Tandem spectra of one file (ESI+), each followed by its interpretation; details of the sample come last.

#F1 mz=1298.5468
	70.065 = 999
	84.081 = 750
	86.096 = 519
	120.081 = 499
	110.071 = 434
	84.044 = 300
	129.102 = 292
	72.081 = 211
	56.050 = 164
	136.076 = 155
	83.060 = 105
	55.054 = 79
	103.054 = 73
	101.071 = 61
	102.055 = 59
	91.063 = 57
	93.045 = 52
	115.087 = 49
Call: Low-mass fragments fit 136.076 C8H10NO+, 129.102 C6H13N2O+, 120.081 C8H10N+, 110.071 C5H8N3+, 103.054 C8H7+, 102.055 C4H8NO2+, 101.071 C4H9N2O+, 93.045 C5H5N2+, 86.096 C5H12N+, 84.081 C5H10N+, 84.044 C4H6NO+, 83.060 C4H7N2+, 72.081 C4H10N+, 70.065 C4H8N+, 56.050 C3H6N+, 55.054 C4H7+. Possible markers: 136.076 (tyrosine immonium), 120.081 (phenylalanine immonium), 110.071 (histidine immonium). No formula scored well. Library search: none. Retention time: 4.7 min.

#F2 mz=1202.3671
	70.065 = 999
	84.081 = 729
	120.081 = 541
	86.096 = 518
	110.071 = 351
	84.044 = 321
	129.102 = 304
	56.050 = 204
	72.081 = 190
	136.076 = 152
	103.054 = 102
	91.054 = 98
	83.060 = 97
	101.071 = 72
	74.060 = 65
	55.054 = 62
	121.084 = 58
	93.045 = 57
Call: Low-mass fragments fit 136.076 C8H10NO+, 129.102 C6H13N2O+, 120.081 C8H10N+, 110.071 C5H8N3+, 103.054 C8H7+, 101.071 C4H9N2O+, 93.045 C5H5N2+, 91.054 C7H7+, 86.096 C5H12N+, 84.081 C5H10N+, 84.044 C4H6NO+, 83.060 C4H7N2+, 74.060 C3H8NO+, 72.081 C4H10N+, 70.065 C4H8N+, 56.050 C3H6N+, 55.054 C4H7+. Possible markers: 136.076 (tyrosine immonium), 120.081 (phenylalanine immonium), 110.071 (histidine immonium). No formula scored well. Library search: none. Retention time: 4.8 min.

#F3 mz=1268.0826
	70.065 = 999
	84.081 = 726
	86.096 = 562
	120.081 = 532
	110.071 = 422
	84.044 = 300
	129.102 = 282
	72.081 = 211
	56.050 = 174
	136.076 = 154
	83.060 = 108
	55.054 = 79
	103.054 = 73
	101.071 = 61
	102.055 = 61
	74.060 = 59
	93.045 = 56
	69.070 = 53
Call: Low-mass fragments fit 136.076 C8H10NO+, 129.102 C6H13N2O+, 120.081 C8H10N+, 110.071 C5H8N3+, 103.054 C8H7+, 102.055 C4H8NO2+, 101.071 C4H9N2O+, 93.045 C5H5N2+, 86.096 C5H12N+, 84.081 C5H10N+, 84.044 C4H6NO+, 83.060 C4H7N2+, 74.060 C3H8NO+, 72.081 C4H10N+, 70.065 C4H8N+, 69.070 C5H9+, 56.050 C3H6N+, 55.054 C4H7+. Possible markers: 136.076 (tyrosine immonium), 120.081 (phenylalanine immonium), 110.071 (histidine immonium). No formula scored well. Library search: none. Retention time: 4.8 min.

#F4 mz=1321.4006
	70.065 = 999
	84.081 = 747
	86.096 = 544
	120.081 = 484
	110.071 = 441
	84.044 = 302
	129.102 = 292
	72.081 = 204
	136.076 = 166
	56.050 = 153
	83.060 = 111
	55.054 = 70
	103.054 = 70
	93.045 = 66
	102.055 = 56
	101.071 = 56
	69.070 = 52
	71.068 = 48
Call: Low-mass fragments fit 136.076 C8H10NO+, 129.102 C6H13N2O+, 120.081 C8H10N+, 110.071 C5H8N3+, 103.054 C8H7+, 102.055 C4H8NO2+, 101.071 C4H9N2O+, 93.045 C5H5N2+, 86.096 C5H12N+, 84.081 C5H10N+, 84.044 C4H6NO+, 83.060 C4H7N2+, 72.081 C4H10N+, 70.065 C4H8N+, 69.070 C5H9+, 56.050 C3H6N+, 55.054 C4H7+. Possible markers: 136.076 (tyrosine immonium), 120.081 (phenylalanine immonium), 110.071 (histidine immonium). No formula scored well. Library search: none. Retention time: 4.8 min.

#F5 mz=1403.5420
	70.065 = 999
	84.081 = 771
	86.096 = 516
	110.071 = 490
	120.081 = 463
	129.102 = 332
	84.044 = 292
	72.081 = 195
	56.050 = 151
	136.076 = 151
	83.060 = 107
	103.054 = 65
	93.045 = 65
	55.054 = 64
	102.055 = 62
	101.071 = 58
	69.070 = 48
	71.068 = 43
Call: Low-mass fragments fit 136.076 C8H10NO+, 129.102 C6H13N2O+, 120.081 C8H10N+, 110.071 C5H8N3+, 103.054 C8H7+, 102.055 C4H8NO2+, 101.071 C4H9N2O+, 93.045 C5H5N2+, 86.096 C5H12N+, 84.081 C5H10N+, 84.044 C4H6NO+, 83.060 C4H7N2+, 72.081 C4H10N+, 70.065 C4H8N+, 56.050 C3H6N+, 55.054 C4H7+. Possible markers: 136.076 (tyrosine immonium), 120.081 (phenylalanine immonium), 110.071 (histidine immonium). No formula scored well. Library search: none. Retention time: 4.8 min.

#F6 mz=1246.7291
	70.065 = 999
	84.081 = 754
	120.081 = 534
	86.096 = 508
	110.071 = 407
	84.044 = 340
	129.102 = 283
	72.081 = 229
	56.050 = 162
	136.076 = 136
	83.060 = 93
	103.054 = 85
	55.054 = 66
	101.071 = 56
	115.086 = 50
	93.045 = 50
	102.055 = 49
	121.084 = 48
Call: Low-mass fragments fit 136.076 C8H10NO+, 129.102 C6H13N2O+, 120.081 C8H10N+, 115.086 C5H11N2O+, 110.071 C5H8N3+, 103.054 C8H7+, 101.071 C4H9N2O+, 86.096 C5H12N+, 84.081 C5H10N+, 84.044 C4H6NO+, 83.060 C4H7N2+, 72.081 C4H10N+, 70.065 C4H8N+, 56.050 C3H6N+, 55.054 C4H7+. Possible markers: 120.081 (phenylalanine immonium), 110.071 (histidine immonium), 86.096 (leucine or isoleucine immonium). No formula scored well. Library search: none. Retention time: 4.8 min.

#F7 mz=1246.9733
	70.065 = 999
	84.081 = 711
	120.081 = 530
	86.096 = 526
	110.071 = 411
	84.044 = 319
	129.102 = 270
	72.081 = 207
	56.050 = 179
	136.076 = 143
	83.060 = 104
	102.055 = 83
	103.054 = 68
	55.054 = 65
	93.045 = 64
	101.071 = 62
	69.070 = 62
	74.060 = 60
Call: Low-mass fragments fit 136.076 C8H10NO+, 129.102 C6H13N2O+, 120.081 C8H10N+, 110.071 C5H8N3+, 103.054 C8H7+, 102.055 C4H8NO2+, 101.071 C4H9N2O+, 93.045 C5H5N2+, 86.096 C5H12N+, 84.081 C5H10N+, 84.044 C4H6NO+, 83.060 C4H7N2+, 74.060 C3H8NO+, 72.081 C4H10N+, 70.065 C4H8N+, 69.070 C5H9+, 56.050 C3H6N+, 55.054 C4H7+. Possible markers: 120.081 (phenylalanine immonium), 110.071 (histidine immonium), 86.096 (leucine or isoleucine immonium). No formula scored well. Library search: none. Retention time: 4.8 min.

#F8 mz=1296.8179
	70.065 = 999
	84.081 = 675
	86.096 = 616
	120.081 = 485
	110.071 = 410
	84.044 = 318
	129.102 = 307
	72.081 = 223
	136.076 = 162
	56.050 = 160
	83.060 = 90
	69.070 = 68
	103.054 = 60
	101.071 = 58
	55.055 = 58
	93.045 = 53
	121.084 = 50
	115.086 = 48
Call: Best ion formula, uncertain: C60H110N15O16+. Another ion of the same compound would help confirm this. Retention time: 4.9 min.
Peak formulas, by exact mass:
- 136.076 C8H10NO+
- 129.102 C6H13N2O+
- 120.081 C8H10N+
- 115.086 C5H11N2O+
- 110.071 C5H8N3+
- 103.054 C8H7+
- 101.071 C4H9N2O+
- 93.045 C5H5N2+
- 86.096 C5H12N+
- 84.081 C5H10N+
- 84.044 C4H6NO+
- 83.060 C4H7N2+
- 72.081 C4H10N+
- 70.065 C4H8N+
- 69.070 C5H9+
- 56.050 C3H6N+
- 55.055 C4H7+

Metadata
Source: Mus musculus
MS platform: Q Exactive
Genotype: Baat knockout
Extract: 70% methanol
Material: blood serum
Dataset: BAAT knockout mouse metabolome
Tags: Mouse, bile acid, BAAT
